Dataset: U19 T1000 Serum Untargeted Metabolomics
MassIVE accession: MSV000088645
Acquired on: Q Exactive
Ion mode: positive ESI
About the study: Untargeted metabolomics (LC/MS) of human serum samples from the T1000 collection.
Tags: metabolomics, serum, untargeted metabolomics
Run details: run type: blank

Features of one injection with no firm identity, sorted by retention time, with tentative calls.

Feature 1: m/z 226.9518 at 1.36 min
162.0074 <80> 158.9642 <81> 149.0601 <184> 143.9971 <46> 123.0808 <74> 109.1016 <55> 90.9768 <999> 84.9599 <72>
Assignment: Reads as salt cluster ion (C3H3O6Na4+). This scan alone may not settle the call. Estimated probability 0.95.

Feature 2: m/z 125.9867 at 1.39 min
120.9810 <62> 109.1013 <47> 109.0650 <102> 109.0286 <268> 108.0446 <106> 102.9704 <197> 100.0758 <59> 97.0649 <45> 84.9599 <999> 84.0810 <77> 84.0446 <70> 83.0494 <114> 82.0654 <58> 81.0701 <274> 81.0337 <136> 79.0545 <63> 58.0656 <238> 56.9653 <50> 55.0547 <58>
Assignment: Formula: undetermined. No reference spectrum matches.

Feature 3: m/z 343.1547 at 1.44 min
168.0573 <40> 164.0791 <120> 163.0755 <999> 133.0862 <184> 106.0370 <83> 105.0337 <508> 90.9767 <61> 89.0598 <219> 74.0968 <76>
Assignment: Tentatively Di(propylene glycol) dibenzoate, CC(COCC(C)OC(=O)c1ccccc1)OC(=O)c1ccccc1 (C20H22O5, [M+H]+). Likely class: Benzene and substituted derivatives. Estimated probability 0.59.
Possible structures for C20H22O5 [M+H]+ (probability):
Di(propylene glycol) dibenzoate, CC(COCC(C)OC(=O)c1ccccc1)OC(=O)c1ccccc1: 0.59
2-(2-benzoyloxypropoxy)propyl benzoate, CC(COC(=O)c1ccccc1)OCC(C)OC(=O)c1ccccc1: 0.11
3-(3-benzoyloxypropoxy)propyl benzoate, O=C(OCCCOCCCOC(=O)c1ccccc1)c1ccccc1: 0.10
2-(1-benzoyloxypropan-2-yloxy)propyl benzoate, CC(COC(=O)c1ccccc1)OC(C)COC(=O)c1ccccc1: 0.09
other: 0.11
Annotated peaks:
163.0755 = C10H11O2+
105.0337 = C7H5O+

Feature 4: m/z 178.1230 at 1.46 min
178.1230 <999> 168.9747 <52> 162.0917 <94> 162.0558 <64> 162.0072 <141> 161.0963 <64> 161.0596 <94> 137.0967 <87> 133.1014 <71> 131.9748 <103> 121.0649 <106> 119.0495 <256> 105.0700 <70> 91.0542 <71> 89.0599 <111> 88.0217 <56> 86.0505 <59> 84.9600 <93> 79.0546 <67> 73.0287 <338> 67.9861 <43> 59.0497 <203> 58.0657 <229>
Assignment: Tentative composition C11H16NO+. Estimated probability 0.70.
Annotated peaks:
178.1230 = C11H16NO+ precursor
162.0917 = C10H12NO+ (loss of CH4)
161.0963 = C11H13O+ (loss of NH3)
137.0967 = C9H13O+ (loss of C2H3N)
133.1014 = C10H13+ (loss of CH3NO)
121.0649 = C8H9O+ (loss of C3H7N)
119.0495 = C8H7O+ (loss of C3H9N)
105.0700 = C8H9+ (loss of C3H7NO)
91.0542 = C7H7+ (loss of C4H9NO)
79.0546 = C6H7+ (loss of C5H9NO)
59.0497 = C3H7O+
58.0657 = C3H8N+

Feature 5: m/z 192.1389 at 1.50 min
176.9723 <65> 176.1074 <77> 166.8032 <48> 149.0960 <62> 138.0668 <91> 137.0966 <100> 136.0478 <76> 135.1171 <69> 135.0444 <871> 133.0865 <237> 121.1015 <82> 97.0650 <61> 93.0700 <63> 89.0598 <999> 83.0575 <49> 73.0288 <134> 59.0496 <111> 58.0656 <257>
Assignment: Fragments with one fitting formula: 137.0966 C9H13O+, 135.1171 C10H15+, 121.1015 C9H13+, 97.0650 C6H9O+, 93.0700 C7H9+, 59.0496 C3H7O+, 58.0656 C3H8N+. Formula: undetermined. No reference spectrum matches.

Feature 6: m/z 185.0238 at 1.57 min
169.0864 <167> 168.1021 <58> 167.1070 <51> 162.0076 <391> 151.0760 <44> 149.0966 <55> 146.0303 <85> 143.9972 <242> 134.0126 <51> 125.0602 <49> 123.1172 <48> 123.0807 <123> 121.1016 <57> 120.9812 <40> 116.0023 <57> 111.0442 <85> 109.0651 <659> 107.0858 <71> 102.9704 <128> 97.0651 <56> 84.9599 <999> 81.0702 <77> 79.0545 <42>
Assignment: Likely inorganic or metal-containing ion. This scan alone may not settle the call. Estimated probability 0.78.

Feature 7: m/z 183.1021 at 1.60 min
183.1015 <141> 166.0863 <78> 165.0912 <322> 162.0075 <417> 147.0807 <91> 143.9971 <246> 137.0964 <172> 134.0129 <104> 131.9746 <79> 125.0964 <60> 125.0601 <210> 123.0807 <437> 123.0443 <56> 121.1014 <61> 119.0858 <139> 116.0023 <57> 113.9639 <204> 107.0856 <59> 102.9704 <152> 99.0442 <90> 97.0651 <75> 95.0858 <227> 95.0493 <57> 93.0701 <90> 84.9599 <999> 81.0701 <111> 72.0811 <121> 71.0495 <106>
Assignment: Likely formula C10H14O3 ([M+H]+, ion C10H15O3+). Some main peaks are unassigned, so the spectrum may be mixed.

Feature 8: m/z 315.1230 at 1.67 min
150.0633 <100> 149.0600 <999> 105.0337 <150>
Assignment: Tentatively Diethylene glycol dibenzoate, O=C(OCCOCCOC(=O)c1ccccc1)c1ccccc1 (C18H18O5, [M+H]+). Estimated probability 0.68.
Possible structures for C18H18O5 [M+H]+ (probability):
Diethylene glycol dibenzoate, O=C(OCCOCCOC(=O)c1ccccc1)c1ccccc1: 0.68
other: 0.32
Annotated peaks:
149.0600 = C9H9O2+
105.0337 = C7H5O+

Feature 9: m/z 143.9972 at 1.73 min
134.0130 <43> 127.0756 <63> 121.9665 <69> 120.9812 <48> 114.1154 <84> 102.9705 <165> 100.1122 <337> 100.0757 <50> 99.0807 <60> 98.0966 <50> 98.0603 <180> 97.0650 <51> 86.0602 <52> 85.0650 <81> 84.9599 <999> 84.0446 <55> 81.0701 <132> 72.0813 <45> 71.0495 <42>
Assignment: Formula: undetermined. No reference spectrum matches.

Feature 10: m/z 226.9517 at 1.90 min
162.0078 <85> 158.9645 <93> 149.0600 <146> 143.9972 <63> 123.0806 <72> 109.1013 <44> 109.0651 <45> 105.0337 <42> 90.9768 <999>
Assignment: Likely inorganic or metal-containing ion. Estimated probability 0.80.

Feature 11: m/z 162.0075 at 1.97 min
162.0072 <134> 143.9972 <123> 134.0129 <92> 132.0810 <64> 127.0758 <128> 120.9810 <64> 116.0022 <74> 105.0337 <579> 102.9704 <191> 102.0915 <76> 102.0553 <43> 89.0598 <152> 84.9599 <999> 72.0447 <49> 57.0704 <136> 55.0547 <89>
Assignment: Reads as calcium adduct ion (CaC3H8NO4+). Estimated probability 0.64.

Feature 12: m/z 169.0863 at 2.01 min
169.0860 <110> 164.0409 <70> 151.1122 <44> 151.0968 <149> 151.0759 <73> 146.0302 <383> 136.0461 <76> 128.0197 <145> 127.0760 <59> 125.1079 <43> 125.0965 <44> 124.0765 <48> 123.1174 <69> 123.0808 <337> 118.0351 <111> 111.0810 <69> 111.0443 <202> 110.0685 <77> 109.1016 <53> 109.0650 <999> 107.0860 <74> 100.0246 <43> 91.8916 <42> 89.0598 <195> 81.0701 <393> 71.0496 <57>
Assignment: Likely formula C9H12O3 ([M+H]+, ion C9H13O3+). Estimated probability 0.86.
Possible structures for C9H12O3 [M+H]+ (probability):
3,5-dimethyl-5-(2-oxopropyl)furan-2-one, CC(=O)CC1(C)C=C(C)C(=O)O1: 0.13
3-methyl-2-(3-oxobutyl)-2H-furan-5-one, CC(=O)CCC1OC(=O)C=C1C: 0.08
CC(=O)CCC1=C(C)COC1=O (in silico): 0.07
CC(=O)CC1OC(=O)C(C)=C1C (in silico): 0.03
other: 0.69
Annotated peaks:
169.0860 = C9H13O3+ precursor
151.0759 = C9H11O2+ (loss of H2O)
127.0760 = C7H11O2+ (loss of C2H2O)
125.0965 = C8H13O+ (loss of CO2)
111.0810 = C7H11O+ (loss of C2H2O2)
111.0443 = C6H7O2+ (loss of C3H6O)
109.0650 = C7H9O+ (loss of C2H4O2)
107.0860 = C8H11+ (loss of CH2O3)
89.0598 = C4H9O2+ (loss of C5H4O)
81.0701 = C6H9+ (loss of C3H4O3)
71.0496 = C4H7O+ (loss of C5H6O2)

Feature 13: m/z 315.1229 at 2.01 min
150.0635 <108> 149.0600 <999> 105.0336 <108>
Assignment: Tentatively Diethylene glycol dibenzoate, O=C(OCCOCCOC(=O)c1ccccc1)c1ccccc1 (C18H18O5, [M+H]+). Estimated probability 0.68.
Possible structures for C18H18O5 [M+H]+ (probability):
Diethylene glycol dibenzoate, O=C(OCCOCCOC(=O)c1ccccc1)c1ccccc1: 0.68
other: 0.32
Annotated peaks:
149.0600 = C9H9O2+
105.0336 = C7H5O+

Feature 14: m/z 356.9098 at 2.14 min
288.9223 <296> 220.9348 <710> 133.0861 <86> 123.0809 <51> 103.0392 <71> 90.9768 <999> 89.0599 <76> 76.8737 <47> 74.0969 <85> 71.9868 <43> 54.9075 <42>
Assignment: Fragments with one fitting formula: 133.0861 C6H13O3+, 103.0392 C4H7O3+, 89.0599 C4H9O2+, 74.0969 C4H12N+. Formula: undetermined. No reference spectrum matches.

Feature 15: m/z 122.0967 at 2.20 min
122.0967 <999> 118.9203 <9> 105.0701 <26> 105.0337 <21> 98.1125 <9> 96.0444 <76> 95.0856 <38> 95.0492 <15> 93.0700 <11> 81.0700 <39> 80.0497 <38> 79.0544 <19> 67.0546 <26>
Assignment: Ion formula C8H12N+; adduct and structure open. Estimated probability 0.95.
Annotated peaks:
122.0967 = C8H12N+ precursor
105.0701 = C8H9+ (loss of NH3)
95.0856 = C7H11+ (loss of HCN)
93.0700 = C7H9+ (loss of CH3N)
81.0700 = C6H9+ (loss of C2H3N)
80.0497 = C5H6N+ (loss of C3H6)
79.0544 = C6H7+ (loss of C2H5N)
67.0546 = C5H7+ (loss of C3H5N)

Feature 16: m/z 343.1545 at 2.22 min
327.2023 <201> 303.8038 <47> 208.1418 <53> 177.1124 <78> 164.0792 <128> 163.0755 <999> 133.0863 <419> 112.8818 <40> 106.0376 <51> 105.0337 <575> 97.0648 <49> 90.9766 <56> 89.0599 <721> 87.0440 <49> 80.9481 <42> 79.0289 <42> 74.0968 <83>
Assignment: Tentatively Di(propylene glycol) dibenzoate, CC(COCC(C)OC(=O)c1ccccc1)OC(=O)c1ccccc1 (C20H22O5, [M+H]+). Estimated probability 0.57.
Possible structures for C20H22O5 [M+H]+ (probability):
Di(propylene glycol) dibenzoate, CC(COCC(C)OC(=O)c1ccccc1)OC(=O)c1ccccc1: 0.57
2-(2-benzoyloxypropoxy)propyl benzoate, CC(COC(=O)c1ccccc1)OCC(C)OC(=O)c1ccccc1: 0.25
3-(3-benzoyloxypropoxy)propyl benzoate, O=C(OCCCOCCCOC(=O)c1ccccc1)c1ccccc1: 0.10
other: 0.08
Annotated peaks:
163.0755 = C10H11O2+
105.0337 = C7H5O+
97.0648 = C6H9O+
87.0440 = C4H7O2+

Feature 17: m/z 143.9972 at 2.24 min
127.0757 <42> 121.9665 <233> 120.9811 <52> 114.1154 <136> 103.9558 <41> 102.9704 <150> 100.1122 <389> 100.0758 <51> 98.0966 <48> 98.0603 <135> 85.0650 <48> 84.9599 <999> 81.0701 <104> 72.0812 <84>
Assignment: Formula: undetermined. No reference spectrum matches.

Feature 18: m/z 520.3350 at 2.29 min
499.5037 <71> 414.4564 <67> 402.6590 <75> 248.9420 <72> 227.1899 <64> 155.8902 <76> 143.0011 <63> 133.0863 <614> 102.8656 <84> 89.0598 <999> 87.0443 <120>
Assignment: Fragments with one fitting formula: 133.0863 C6H13O3+, 89.0598 C4H9O2+, 87.0443 C4H7O2+. Possible markers: 133.0863 (polyethylene glycol unit), 89.0598 (polyethylene glycol unit). Formula: undetermined. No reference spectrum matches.

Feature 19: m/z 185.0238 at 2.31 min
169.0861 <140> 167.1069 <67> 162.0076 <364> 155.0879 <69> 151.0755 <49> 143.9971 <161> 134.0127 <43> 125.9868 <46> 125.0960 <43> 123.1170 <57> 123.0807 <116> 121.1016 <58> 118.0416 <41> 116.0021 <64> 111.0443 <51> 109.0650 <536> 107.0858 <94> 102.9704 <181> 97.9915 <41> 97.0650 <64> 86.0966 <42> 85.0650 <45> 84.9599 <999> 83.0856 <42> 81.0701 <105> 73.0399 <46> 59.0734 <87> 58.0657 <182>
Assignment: Likely inorganic or metal-containing ion. This scan alone may not settle the call. Estimated probability 0.78.
